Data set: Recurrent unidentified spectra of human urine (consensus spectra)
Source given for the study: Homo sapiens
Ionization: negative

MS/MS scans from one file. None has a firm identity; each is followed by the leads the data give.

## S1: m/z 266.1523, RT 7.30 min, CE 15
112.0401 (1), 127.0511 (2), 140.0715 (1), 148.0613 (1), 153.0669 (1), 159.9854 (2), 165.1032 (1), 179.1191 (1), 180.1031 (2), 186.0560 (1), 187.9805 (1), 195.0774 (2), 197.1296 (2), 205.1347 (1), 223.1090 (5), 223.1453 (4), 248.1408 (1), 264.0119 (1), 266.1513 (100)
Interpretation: Mass differences fit H2O to 248.1408, HNCO to 223.1453. Fragments with one fitting formula: 112.0401 C5H6NO2-. No confident formula. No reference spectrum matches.

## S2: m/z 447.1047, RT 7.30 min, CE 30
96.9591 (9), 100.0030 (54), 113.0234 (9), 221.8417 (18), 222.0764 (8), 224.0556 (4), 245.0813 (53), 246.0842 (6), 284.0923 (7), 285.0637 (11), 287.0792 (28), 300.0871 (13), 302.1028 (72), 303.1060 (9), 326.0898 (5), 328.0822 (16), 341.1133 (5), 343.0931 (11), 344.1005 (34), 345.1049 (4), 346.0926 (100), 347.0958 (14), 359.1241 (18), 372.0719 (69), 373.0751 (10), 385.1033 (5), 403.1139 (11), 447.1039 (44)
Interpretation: Mass differences fit CO2 to 403.1139, C2H5NO2 to 372.0719. Fragments with one fitting formula: 100.0030 C3H2NO3-. Formula candidates: C20H19N2O10-, score 0.22. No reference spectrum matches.

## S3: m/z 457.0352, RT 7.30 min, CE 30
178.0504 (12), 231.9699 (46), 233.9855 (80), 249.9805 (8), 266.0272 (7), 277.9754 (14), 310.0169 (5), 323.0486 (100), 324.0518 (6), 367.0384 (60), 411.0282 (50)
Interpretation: Mass differences fit CH2O2 to 411.0282. Formula candidates: C20H13N2O9S-, score 0.24. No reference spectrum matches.

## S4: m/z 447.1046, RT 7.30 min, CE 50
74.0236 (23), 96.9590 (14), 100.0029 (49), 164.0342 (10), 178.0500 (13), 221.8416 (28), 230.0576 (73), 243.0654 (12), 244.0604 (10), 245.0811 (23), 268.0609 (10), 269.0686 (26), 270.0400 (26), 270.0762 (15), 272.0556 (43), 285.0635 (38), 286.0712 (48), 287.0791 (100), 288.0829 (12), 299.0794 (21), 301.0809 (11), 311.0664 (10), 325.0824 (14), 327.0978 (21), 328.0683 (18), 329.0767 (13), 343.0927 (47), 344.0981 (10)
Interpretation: Fragments with one fitting formula: 100.0029 C3H2NO3-, 74.0236 C2H4NO2-. Often a marker: 74.0236 (glycinate); isomers are possible. Formula candidates: C20H19N2O10-, score 0.22. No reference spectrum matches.

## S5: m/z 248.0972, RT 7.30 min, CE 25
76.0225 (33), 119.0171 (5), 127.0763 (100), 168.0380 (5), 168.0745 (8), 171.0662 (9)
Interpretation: Formula candidates: C10H18NO4S-, score 0.76. The first would be C10H19NO4S as [M-H]-. Assuming C10H18NO4S-: fragments: 171.0662 C8H11O4-, 127.0763 C7H11O2-, 119.0171 C4H7O2S-, 76.0225 C2H6NS-. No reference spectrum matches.

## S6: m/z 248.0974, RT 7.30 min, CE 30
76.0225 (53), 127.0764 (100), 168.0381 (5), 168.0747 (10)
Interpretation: Formula candidates: C10H18NO4S-, score 0.55. The first would be C10H19NO4S as [M-H]-. Assuming C10H18NO4S-: assigned ions: 127.0764 C7H11O2-, 76.0225 C2H6NS-. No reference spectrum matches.

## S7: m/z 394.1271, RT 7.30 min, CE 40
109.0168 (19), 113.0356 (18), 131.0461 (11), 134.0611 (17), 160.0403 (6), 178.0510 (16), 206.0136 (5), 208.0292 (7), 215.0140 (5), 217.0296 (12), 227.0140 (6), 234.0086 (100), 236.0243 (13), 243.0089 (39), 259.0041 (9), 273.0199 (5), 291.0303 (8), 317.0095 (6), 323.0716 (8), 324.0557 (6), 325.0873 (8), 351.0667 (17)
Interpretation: The ion is C17H20N3O8-. A better scan would help confirm this. Much of the strong signal is not assigned to this ion.

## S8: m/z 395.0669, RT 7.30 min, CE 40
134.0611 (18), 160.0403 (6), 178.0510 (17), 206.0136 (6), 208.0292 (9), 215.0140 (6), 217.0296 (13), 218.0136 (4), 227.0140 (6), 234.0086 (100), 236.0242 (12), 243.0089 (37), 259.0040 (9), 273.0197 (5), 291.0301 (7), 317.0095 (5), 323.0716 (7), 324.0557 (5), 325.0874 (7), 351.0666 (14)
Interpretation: Formula candidates: C15H15N4O7S-, score 0.25. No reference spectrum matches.

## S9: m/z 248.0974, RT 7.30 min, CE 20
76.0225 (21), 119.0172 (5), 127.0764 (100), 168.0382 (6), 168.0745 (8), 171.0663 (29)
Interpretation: Formula candidates: C10H18NO4S-, score 0.62. The first would be C10H19NO4S as [M-H]-. Assuming C10H18NO4S-: main product ions: 171.0663 C8H11O4-, 127.0764 C7H11O2-, 119.0172 C4H7O2S-, 76.0225 C2H6NS-. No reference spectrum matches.

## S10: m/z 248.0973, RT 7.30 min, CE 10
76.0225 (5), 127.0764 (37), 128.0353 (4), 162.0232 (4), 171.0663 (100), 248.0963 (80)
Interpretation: Formula candidates: C10H18NO4S-, score 0.67. The first would be C10H19NO4S as [M-H]-. Assuming C10H18NO4S-: assigned ions: 171.0663 C8H11O4-, 162.0232 C5H8NO3S-, 128.0353 C5H6NO3-, 127.0764 C7H11O2-, 76.0225 C2H6NS-. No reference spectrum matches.

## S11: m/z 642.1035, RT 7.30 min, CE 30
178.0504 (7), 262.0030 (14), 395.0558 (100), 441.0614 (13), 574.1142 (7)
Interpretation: Formula candidates: C29H25NO14P-, score 0.11. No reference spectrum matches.

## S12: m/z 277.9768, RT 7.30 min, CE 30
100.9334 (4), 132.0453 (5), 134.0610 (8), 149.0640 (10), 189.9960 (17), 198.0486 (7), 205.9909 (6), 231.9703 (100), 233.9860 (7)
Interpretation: Likely iron adduct ion: FeC10H8NO5-.

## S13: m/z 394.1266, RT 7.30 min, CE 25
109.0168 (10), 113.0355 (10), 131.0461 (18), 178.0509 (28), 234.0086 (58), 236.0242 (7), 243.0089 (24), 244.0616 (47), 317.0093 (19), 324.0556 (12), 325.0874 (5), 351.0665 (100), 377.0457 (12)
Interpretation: The ion is C17H20N3O8-. Much of the strong signal is not assigned to this ion.

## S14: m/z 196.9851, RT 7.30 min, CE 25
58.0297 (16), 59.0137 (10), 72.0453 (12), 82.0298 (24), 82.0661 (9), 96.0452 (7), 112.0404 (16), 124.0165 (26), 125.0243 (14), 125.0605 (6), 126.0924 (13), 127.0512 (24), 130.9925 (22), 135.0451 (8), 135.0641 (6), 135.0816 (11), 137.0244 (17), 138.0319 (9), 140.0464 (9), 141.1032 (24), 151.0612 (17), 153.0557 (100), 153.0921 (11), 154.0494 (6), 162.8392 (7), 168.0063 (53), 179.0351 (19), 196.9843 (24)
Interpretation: Fragments with one fitting formula: 59.0137 C2H3O2-. No confident formula. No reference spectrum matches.

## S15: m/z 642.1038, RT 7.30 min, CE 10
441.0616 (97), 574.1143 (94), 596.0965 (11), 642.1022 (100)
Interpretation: Mass differences fit CH2O2 to 596.0965. Formula candidates: C30H25ClNO13-, score 0.12. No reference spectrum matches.

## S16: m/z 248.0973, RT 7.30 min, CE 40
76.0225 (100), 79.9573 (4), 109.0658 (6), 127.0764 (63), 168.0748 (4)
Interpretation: Formula candidates: C10H18NO4S-, score 0.65. The first would be C10H19NO4S as [M-H]-. Assuming C10H18NO4S-: fragment formulas: 127.0764 C7H11O2-, 109.0658 C7H9O-, 76.0225 C2H6NS-. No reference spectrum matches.

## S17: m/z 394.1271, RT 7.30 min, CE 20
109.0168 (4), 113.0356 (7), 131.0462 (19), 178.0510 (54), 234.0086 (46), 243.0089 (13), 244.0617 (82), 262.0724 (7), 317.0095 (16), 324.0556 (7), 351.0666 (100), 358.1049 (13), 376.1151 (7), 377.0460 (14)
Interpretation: The ion is C17H20N3O8-. Much of the strong signal is not assigned to this ion.

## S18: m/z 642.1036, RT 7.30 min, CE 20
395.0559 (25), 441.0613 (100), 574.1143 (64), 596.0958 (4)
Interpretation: Formula candidates: C30H25ClNO13-, score 0.12. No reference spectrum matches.

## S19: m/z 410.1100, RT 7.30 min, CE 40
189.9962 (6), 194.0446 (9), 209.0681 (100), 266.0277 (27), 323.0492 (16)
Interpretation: Formula candidates: C11H25NO13P-, score 0.14. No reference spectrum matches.
